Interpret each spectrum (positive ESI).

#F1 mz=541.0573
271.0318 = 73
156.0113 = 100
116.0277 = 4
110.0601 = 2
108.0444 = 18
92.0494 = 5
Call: The ion at 271.0318 would be the monomer if this is a proton-bound dimer. Eluted at 0.7 min.

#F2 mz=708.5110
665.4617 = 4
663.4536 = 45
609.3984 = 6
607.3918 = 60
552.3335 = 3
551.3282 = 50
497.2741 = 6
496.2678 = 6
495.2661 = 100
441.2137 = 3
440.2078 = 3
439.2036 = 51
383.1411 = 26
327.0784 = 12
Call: Candidate ion formulas, none certain: C46H66N3O3+ (score 0.18, explains 69%). Precursor loses C2H7N to 663.4536. Eluted at 0.6 min.

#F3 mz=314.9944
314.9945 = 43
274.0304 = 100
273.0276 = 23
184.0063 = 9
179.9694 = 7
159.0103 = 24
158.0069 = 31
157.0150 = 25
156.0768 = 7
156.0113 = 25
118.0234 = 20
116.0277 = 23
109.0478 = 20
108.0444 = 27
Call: Not annotated. Eluted at 0.6 min.

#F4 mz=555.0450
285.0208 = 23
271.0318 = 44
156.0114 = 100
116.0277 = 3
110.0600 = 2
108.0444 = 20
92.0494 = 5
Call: Unknown. Eluted at 0.7 min.

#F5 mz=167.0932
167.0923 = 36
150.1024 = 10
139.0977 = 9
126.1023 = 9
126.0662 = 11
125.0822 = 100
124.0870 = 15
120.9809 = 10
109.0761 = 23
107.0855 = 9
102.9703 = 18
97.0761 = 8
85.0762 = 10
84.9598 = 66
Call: Ion formula probably C7H11N4O+. Eluted at 0.5 min.
Candidates for C7H10N4O [M+H]+, with the chance of each: CC(=O)Nc1nnc(C)c(C)n1 (in silico) (7%); CC(=O)Nc1nc(C)nc(C)n1 (in silico) (4%); other (89%)
Assigned peaks: 167.0923 = precursor; 139.0977 = C6H11N4+ (loss of CO); 126.0662 = C5H8N3O+ (loss of C2H3N); 125.0822 = C5H9N4+ (loss of C2H2O); 124.0870 = C6H10N3+ (loss of HNCO); 109.0761 = C6H9N2+ (loss of CH2N2O); 97.0761 = C5H9N2+ (loss of C2H2N2O); 85.0762 = C4H9N2+ (loss of C3H2N2O)

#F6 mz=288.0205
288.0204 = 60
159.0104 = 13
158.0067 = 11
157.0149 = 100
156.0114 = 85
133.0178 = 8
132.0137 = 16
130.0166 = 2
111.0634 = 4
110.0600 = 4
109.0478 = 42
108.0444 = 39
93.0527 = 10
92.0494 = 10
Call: Composition C10H11ClN3O3S+; not identified further. Eluted at 0.7 min.
Assigned peaks: 288.0204 = precursor; 159.0104 = C6H7O3S+; 156.0114 = C6H6NO2S+; 110.0600 = C6H8NO+; 108.0444 = C6H6NO+; 92.0494 = C6H6N+

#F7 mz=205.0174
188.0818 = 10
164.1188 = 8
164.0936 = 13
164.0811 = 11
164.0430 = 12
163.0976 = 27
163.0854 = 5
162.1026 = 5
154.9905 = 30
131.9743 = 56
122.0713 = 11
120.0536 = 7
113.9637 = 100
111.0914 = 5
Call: Reads as inorganic or metal-containing ion. Eluted at 0.6 min.

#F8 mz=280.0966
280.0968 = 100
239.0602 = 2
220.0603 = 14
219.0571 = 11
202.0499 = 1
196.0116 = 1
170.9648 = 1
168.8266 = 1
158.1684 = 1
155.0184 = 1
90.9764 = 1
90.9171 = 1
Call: Reads as calcium adduct ion (CaC11H18N3O3+). Eluted at 0.6 min.

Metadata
MS platform: Q Exactive
Run type: pooled QC
Method: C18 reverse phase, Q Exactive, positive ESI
Dataset: Lab ETNP 2017 and 2018
MassIVE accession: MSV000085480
